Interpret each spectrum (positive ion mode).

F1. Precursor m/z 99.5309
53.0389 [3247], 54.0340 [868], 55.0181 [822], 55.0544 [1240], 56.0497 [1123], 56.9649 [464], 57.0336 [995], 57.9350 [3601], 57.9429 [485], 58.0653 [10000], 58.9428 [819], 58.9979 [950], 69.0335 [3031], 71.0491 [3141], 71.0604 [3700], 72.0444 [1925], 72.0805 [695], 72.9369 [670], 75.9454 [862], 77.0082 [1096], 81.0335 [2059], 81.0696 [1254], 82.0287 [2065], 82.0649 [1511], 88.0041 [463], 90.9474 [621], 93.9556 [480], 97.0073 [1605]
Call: No formula scored well. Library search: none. Observed at 3.9 min.

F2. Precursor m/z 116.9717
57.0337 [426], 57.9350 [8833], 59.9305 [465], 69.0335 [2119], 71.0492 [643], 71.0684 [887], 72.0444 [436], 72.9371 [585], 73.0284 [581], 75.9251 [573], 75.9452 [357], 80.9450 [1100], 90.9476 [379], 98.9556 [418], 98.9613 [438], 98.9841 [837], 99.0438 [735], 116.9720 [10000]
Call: Likely inorganic or metal-containing ion. (p = 0.80). Observed at 3.9 min.

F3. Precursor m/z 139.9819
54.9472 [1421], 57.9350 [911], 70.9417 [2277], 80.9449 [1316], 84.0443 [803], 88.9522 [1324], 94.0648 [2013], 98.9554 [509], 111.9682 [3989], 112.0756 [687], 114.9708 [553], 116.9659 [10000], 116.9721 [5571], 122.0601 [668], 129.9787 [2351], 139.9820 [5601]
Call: Likely inorganic or metal-containing ion. (p = 0.80). Observed at 3.9 min.

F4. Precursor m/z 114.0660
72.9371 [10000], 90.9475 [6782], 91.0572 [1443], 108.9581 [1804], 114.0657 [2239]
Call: The ion is C4H8N3O+. This scan alone may not settle the call. Some main peaks are unassigned, so the spectrum may be mixed. Observed at 4.0 min.

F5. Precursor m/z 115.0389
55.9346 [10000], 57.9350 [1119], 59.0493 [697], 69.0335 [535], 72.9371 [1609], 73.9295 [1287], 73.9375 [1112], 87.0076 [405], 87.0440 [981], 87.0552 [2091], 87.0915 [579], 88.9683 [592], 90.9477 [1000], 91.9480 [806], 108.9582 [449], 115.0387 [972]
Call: The ion is C5H7O3+. This scan alone may not settle the call. Some main peaks are unassigned, so the spectrum may be mixed. Observed at 4.0 min.

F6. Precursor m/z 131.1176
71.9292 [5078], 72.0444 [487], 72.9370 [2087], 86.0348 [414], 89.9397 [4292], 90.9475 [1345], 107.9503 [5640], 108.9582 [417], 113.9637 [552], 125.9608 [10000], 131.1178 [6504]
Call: The ion is C6H15N2O+. Some main peaks are unassigned, so the spectrum may be mixed. Observed at 3.9 min.

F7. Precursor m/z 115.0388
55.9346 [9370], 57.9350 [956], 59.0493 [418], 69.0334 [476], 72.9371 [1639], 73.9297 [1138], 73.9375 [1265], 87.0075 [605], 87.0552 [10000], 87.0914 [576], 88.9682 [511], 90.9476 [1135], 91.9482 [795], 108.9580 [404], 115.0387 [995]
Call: The ion is C5H7O3+. This scan alone may not settle the call. Some main peaks are unassigned, so the spectrum may be mixed. Observed at 3.9 min.

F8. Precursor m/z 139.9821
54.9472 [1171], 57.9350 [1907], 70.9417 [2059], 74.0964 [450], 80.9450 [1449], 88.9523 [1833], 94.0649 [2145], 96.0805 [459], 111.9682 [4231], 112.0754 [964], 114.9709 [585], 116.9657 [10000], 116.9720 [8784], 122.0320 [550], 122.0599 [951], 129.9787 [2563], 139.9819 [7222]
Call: Likely inorganic or metal-containing ion. (p = 0.80). Observed at 4.0 min.

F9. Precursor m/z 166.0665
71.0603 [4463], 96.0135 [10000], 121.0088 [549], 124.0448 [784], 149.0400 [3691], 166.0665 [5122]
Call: Tentative composition C4H11ClN5+. The selected precursor is its M+2 isotope peak. Observed at 3.9 min.

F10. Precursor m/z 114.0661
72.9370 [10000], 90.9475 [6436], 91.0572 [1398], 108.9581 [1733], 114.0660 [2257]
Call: The ion is C4H8N3O+. This scan alone may not settle the call. Some main peaks are unassigned, so the spectrum may be mixed. Observed at 3.9 min.

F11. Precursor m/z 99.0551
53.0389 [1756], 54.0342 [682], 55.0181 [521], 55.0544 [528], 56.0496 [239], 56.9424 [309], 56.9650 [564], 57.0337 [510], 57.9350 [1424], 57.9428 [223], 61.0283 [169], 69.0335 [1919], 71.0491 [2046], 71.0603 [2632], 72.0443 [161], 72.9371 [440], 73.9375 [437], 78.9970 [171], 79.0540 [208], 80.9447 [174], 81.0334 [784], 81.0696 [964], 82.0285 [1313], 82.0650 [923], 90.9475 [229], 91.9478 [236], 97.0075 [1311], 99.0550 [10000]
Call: The ion is C4H7N2O+. Observed at 4.0 min.

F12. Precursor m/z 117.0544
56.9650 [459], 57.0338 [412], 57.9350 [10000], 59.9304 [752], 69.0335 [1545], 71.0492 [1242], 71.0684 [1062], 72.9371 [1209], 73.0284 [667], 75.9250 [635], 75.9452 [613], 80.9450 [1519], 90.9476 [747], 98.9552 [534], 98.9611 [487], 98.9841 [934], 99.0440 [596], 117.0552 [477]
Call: Likely formula C5H8O3 ([M+H]+, ion C5H9O3+). Observed at 3.9 min.

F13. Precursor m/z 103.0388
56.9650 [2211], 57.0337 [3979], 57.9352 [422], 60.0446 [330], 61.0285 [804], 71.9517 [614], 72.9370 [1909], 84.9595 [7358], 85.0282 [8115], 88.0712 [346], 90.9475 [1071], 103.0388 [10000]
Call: Likely formula C4H6O3 ([M+H]+, ion C4H7O3+). Observed at 4.0 min.

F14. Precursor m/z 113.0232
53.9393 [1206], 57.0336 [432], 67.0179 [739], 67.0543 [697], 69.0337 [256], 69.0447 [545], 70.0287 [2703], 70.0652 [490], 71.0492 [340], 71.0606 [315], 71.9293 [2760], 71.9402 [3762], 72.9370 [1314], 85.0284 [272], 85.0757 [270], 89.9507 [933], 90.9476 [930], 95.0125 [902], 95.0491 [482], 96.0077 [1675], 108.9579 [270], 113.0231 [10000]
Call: Neutral losses: H2O to 95.0125, CH2O2 to 67.0179. By mass alone: 95.0125 C5H3O2+, 85.0284 C4H5O2+, 69.0337 C4H5O+, 67.0179 C4H3O+, 57.0336 C3H5O+. No formula scored well. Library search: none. Observed at 3.9 min.

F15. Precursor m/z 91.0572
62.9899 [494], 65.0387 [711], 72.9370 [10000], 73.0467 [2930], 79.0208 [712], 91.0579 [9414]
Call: Neutral losses: H2O to 73.0467. No formula scored well. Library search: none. Observed at 4.0 min.

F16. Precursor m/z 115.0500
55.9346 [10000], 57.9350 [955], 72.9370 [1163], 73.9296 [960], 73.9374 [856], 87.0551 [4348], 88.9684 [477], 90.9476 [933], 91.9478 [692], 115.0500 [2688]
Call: Likely formula C4H6N2O2 ([M+H]+, ion C4H7N2O2+). Some main peaks are unassigned, so the spectrum may be mixed. Observed at 3.9 min.

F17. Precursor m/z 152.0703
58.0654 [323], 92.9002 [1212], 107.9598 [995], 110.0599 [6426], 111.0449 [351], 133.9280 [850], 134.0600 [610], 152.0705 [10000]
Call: The ion is C8H10NO2+. This scan alone may not settle the call. (p = 0.98). Observed at 3.9 min.
Assigned peaks: 152.0705 precursor | 134.0600 C8H8NO+ | 111.0449 C6H7O2+ | 110.0599 C6H8NO+
Structure candidates for C8H11NO3 [M+H-H2O]+, most likely first: 31% 1-(2-hydroxy-2-methylpropyl)pyrrole-2,5-dione, CC(C)(O)CN1C(=O)C=CC1=O | 3% 1-(3-hydroxybutan-2-yl)pyrrole-2,5-dione, CC(O)C(C)N1C(=O)C=CC1=O | 66% other

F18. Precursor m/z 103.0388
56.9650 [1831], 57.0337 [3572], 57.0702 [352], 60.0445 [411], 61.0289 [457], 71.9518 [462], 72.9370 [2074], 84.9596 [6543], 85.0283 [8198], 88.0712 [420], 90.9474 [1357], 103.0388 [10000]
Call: Likely formula C4H6O3 ([M+H]+, ion C4H7O3+). Observed at 3.9 min.

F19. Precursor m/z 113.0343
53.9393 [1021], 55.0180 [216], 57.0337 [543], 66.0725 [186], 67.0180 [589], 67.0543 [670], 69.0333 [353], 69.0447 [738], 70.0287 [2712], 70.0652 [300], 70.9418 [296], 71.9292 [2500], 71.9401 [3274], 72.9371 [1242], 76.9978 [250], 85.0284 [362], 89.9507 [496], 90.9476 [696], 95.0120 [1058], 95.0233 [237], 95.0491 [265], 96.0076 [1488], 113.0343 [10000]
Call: Likely formula C4H4N2O2 ([M+H]+, ion C4H5N2O2+). Observed at 4.0 min.

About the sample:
Species: Homo sapiens
Sample metadata: method: LC-MS/MS positive, data-dependent MS2 setting IE2; material: plasma
Study: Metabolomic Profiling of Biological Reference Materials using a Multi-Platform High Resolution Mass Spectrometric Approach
